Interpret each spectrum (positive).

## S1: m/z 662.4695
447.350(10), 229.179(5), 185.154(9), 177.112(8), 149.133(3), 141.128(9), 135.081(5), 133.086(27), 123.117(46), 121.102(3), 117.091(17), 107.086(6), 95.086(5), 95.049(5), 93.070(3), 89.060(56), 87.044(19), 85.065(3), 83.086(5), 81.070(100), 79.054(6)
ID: By mass alone: 141.128 C9H17O+, 133.086 C6H13O3+, 123.117 C9H15+, 117.091 C6H13O2+, 107.086 C8H11+, 95.086 C7H11+, 95.049 C6H7O+, 89.060 C4H9O2+, 87.044 C4H7O2+, 81.070 C6H9+, 79.054 C6H7+. Often a marker: 133.086 (polyethylene glycol unit), 89.060 (polyethylene glycol unit); isomers are possible. RT = 8.7 min

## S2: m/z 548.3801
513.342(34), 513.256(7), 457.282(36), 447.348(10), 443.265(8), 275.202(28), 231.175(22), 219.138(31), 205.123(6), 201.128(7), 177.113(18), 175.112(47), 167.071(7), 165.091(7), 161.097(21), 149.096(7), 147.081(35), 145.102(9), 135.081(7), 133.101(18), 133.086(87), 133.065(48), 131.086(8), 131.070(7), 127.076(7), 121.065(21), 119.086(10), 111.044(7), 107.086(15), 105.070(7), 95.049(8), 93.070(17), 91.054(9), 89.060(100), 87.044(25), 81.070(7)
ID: By mass alone: 167.071 C9H11O3+, 149.096 C10H13O+, 145.102 C11H13+, 135.081 C9H11O+, 133.101 C10H13+, 133.086 C6H13O3+, 131.086 C10H11+, 131.070 C6H11O3+, 127.076 C7H11O2+, 121.065 C8H9O+, 119.086 C9H11+, 111.044 C6H7O2+, 107.086 C8H11+, 105.070 C8H9+, 95.049 C6H7O+, 93.070 C7H9+, 91.054 C7H7+, 89.060 C4H9O2+, 87.044 C4H7O2+, 81.070 C6H9+. Often a marker: 133.086 (polyethylene glycol unit), 89.060 (polyethylene glycol unit); isomers are possible. RT = 8.9 min

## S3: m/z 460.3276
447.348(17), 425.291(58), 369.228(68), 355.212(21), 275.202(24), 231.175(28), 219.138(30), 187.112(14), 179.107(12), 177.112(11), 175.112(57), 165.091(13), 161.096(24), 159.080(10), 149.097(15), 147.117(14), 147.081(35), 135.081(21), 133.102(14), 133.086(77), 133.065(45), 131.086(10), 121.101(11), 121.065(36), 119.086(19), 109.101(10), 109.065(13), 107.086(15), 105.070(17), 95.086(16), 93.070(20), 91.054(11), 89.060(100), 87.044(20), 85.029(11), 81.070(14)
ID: By mass alone: 149.097 C10H13O+, 147.117 C11H15+, 135.081 C9H11O+, 133.102 C10H13+, 133.086 C6H13O3+, 131.086 C10H11+, 121.101 C9H13+, 121.065 C8H9O+, 119.086 C9H11+, 109.101 C8H13+, 109.065 C7H9O+, 107.086 C8H11+, 105.070 C8H9+, 95.086 C7H11+, 93.070 C7H9+, 91.054 C7H7+, 89.060 C4H9O2+, 87.044 C4H7O2+, 85.029 C4H5O2+, 81.070 C6H9+. Often a marker: 133.086 (polyethylene glycol unit), 89.060 (polyethylene glycol unit); isomers are possible. RT = 8.8 min

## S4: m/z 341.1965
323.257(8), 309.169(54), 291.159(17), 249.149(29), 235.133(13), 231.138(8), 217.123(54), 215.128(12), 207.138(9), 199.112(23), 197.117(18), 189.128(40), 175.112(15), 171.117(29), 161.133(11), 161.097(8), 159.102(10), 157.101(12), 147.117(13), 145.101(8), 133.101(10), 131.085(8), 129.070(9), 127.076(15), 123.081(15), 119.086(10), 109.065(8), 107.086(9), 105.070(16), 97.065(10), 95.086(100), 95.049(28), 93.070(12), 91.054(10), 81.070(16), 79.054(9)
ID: By mass alone: 161.133 C12H17+, 159.102 C8H15O3+, 147.117 C11H15+, 145.101 C11H13+, 133.101 C10H13+, 131.085 C10H11+, 129.070 C10H9+, 127.076 C7H11O2+, 123.081 C8H11O+, 119.086 C9H11+, 109.065 C7H9O+, 107.086 C8H11+, 105.070 C8H9+, 97.065 C6H9O+, 95.086 C7H11+, 95.049 C6H7O+, 93.070 C7H9+, 91.054 C7H7+, 81.070 C6H9+, 79.054 C6H7+. RT = 9.0 min

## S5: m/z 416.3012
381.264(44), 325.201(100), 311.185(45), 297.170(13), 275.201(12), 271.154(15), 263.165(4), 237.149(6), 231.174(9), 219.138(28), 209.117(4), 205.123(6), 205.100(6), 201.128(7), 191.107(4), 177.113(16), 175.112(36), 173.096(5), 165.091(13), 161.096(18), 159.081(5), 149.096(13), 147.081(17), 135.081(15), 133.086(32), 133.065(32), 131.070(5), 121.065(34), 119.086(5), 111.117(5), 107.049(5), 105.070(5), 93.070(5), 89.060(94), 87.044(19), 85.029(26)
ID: By mass alone: 149.096 C10H13O+, 135.081 C9H11O+, 133.086 C6H13O3+, 121.065 C8H9O+, 111.117 C8H15+, 89.060 C4H9O2+, 87.044 C4H7O2+, 85.029 C4H5O2+. Often a marker: 133.086 (polyethylene glycol unit), 89.060 (polyethylene glycol unit); isomers are possible. RT = 8.7 min

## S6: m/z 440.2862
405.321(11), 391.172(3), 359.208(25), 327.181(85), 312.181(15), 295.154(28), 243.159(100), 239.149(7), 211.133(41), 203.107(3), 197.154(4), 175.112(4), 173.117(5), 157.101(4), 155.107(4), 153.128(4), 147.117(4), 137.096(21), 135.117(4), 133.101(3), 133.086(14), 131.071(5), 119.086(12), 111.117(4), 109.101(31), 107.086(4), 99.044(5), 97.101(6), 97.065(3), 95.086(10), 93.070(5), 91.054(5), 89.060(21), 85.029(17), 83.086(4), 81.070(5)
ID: By mass alone: 137.096 C9H13O+, 133.086 C6H13O3+, 119.086 C9H11+, 109.101 C8H13+, 99.044 C5H7O2+, 97.101 C7H13+, 95.086 C7H11+, 93.070 C7H9+, 91.054 C7H7+, 89.060 C4H9O2+, 85.029 C4H5O2+, 81.070 C6H9+. Often a marker: 89.060 (polyethylene glycol unit); isomers are possible. RT = 9.0 min

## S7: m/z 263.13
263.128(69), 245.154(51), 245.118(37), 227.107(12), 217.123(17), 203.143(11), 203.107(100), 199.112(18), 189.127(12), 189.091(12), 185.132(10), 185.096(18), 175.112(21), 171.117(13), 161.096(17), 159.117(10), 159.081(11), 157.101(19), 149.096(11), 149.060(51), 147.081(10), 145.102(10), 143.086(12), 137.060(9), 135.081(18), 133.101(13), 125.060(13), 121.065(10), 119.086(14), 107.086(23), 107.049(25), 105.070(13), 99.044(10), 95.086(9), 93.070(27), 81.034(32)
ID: By mass alone: 171.117 C13H15+, 159.117 C12H15+, 157.101 C12H13+, 149.096 C10H13O+, 145.102 C11H13+, 143.086 C11H11+, 135.081 C9H11O+, 133.101 C10H13+, 125.060 C7H9O2+, 121.065 C8H9O+, 119.086 C9H11+, 107.086 C8H11+, 107.049 C7H7O+, 105.070 C8H9+, 99.044 C5H7O2+, 95.086 C7H11+, 93.070 C7H9+, 81.034 C5H5O+. RT = 7.9 min

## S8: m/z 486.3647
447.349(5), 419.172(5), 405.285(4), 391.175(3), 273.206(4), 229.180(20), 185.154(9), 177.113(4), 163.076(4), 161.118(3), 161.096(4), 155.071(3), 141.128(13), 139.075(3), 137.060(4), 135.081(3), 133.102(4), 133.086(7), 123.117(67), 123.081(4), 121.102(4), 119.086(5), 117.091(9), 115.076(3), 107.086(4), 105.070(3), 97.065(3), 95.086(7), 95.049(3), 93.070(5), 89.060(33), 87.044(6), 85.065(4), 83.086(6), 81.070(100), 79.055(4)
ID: By mass alone: 141.128 C9H17O+, 133.086 C6H13O3+, 123.117 C9H15+, 117.091 C6H13O2+, 95.086 C7H11+, 89.060 C4H9O2+, 87.044 C4H7O2+, 83.086 C6H11+, 81.070 C6H9+. Often a marker: 89.060 (polyethylene glycol unit); isomers are possible. RT = 8.6 min

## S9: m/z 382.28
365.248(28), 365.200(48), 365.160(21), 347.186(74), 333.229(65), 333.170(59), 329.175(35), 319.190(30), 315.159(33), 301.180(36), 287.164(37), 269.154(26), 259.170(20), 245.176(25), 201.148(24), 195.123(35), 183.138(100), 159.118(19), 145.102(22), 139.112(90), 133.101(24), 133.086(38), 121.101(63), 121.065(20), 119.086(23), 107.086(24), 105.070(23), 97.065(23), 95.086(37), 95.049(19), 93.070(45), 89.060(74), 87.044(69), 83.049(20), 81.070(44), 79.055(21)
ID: By mass alone: 159.118 C12H15+, 145.102 C11H13+, 139.112 C9H15O+, 133.101 C10H13+, 133.086 C6H13O3+, 121.101 C9H13+, 121.065 C8H9O+, 119.086 C9H11+, 107.086 C8H11+, 105.070 C8H9+, 97.065 C6H9O+, 95.086 C7H11+, 95.049 C6H7O+, 93.070 C7H9+, 89.060 C4H9O2+, 87.044 C4H7O2+, 83.049 C5H7O+, 81.070 C6H9+, 79.055 C6H7+. Often a marker: 133.086 (polyethylene glycol unit), 89.060 (polyethylene glycol unit); isomers are possible. RT = 8.2 min

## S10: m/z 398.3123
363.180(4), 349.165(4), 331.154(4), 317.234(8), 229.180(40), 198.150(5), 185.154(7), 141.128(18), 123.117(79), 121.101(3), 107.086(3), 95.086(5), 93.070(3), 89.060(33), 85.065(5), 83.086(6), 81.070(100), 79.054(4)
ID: By mass alone: 141.128 C9H17O+, 123.117 C9H15+, 89.060 C4H9O2+, 83.086 C6H11+, 81.070 C6H9+. Often a marker: 89.060 (polyethylene glycol unit); isomers are possible. RT = 8.4 min

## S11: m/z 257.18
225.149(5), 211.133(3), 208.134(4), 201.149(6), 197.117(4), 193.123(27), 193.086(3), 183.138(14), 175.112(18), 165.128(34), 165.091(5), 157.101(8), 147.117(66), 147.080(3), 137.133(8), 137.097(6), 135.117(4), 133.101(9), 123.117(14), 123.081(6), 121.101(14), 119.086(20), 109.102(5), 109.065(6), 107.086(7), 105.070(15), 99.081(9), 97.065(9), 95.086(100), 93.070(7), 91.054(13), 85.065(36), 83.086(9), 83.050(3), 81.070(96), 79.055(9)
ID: By mass alone: 137.133 C10H17+, 123.117 C9H15+, 121.101 C9H13+, 107.086 C8H11+, 95.086 C7H11+, 93.070 C7H9+, 83.086 C6H11+, 81.070 C6H9+, 79.055 C6H7+. RT = 8.1 min

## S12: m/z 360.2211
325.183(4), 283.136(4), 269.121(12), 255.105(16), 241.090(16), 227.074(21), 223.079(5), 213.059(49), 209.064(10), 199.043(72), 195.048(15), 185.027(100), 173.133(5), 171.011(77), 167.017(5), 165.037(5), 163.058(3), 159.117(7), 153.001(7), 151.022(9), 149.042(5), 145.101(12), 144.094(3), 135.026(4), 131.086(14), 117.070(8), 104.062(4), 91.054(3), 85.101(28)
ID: By mass alone: 159.117 C12H15+, 145.101 C11H13+, 131.086 C10H11+, 117.070 C9H9+, 85.101 C6H13+. RT = 8.3 min

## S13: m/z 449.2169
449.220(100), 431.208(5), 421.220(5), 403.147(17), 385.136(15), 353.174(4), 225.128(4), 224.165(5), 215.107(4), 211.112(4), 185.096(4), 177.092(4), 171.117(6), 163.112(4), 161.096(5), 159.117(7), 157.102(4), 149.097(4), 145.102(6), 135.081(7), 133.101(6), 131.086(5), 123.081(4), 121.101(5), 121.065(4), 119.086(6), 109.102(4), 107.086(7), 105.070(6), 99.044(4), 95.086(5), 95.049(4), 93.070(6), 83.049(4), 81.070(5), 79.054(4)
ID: By mass alone: 171.117 C13H15+, 163.112 C11H15O+, 159.117 C12H15+, 157.102 C12H13+, 149.097 C10H13O+, 145.102 C11H13+, 135.081 C9H11O+, 133.101 C10H13+, 131.086 C10H11+, 123.081 C8H11O+, 121.101 C9H13+, 121.065 C8H9O+, 119.086 C9H11+, 109.102 C8H13+, 107.086 C8H11+, 105.070 C8H9+, 99.044 C5H7O2+, 95.086 C7H11+, 95.049 C6H7O+, 93.070 C7H9+, 83.049 C5H7O+, 81.070 C6H9+, 79.054 C6H7+. RT = 7.9 min

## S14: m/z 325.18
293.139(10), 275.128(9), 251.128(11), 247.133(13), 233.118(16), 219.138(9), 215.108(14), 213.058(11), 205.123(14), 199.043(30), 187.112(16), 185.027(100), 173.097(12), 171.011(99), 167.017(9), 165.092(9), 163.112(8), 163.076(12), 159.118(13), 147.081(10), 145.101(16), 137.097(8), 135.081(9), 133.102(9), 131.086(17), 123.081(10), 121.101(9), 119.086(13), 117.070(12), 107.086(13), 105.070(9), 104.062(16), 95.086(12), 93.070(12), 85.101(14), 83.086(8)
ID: By mass alone: 165.092 C10H13O2+, 163.112 C11H15O+, 159.118 C12H15+, 145.101 C11H13+, 137.097 C9H13O+, 135.081 C9H11O+, 133.102 C10H13+, 131.086 C10H11+, 123.081 C8H11O+, 121.101 C9H13+, 119.086 C9H11+, 117.070 C9H9+, 107.086 C8H11+, 105.070 C8H9+, 95.086 C7H11+, 93.070 C7H9+, 85.101 C6H13+, 83.086 C6H11+. RT = 8.3 min

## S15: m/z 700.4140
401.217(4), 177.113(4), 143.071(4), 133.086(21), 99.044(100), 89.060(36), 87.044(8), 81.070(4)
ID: By mass alone: 133.086 C6H13O3+, 99.044 C5H7O2+, 89.060 C4H9O2+, 87.044 C4H7O2+. Often a marker: 133.086 (polyethylene glycol unit), 89.060 (polyethylene glycol unit); isomers are possible. RT = 8.4 min

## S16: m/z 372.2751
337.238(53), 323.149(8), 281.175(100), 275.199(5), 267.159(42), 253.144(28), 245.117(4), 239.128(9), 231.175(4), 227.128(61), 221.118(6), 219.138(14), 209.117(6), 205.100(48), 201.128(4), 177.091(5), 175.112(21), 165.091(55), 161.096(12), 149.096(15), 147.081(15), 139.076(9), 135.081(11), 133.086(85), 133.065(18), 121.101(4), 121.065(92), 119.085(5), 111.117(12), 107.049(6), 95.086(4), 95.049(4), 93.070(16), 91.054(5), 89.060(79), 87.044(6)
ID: By mass alone: 149.096 C10H13O+, 135.081 C9H11O+, 133.086 C6H13O3+, 121.065 C8H9O+, 119.085 C9H11+, 111.117 C8H15+, 107.049 C7H7O+, 93.070 C7H9+, 91.054 C7H7+, 89.060 C4H9O2+, 87.044 C4H7O2+. Often a marker: 133.086 (polyethylene glycol unit), 89.060 (polyethylene glycol unit); isomers are possible. RT = 8.7 min

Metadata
Source given for the study: environmental samples
Mass spectrometer: Q Exactive
Setting: coral reef, Moorea
Material: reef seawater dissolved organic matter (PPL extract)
Extract: solid-phase extraction (PPL)
Title: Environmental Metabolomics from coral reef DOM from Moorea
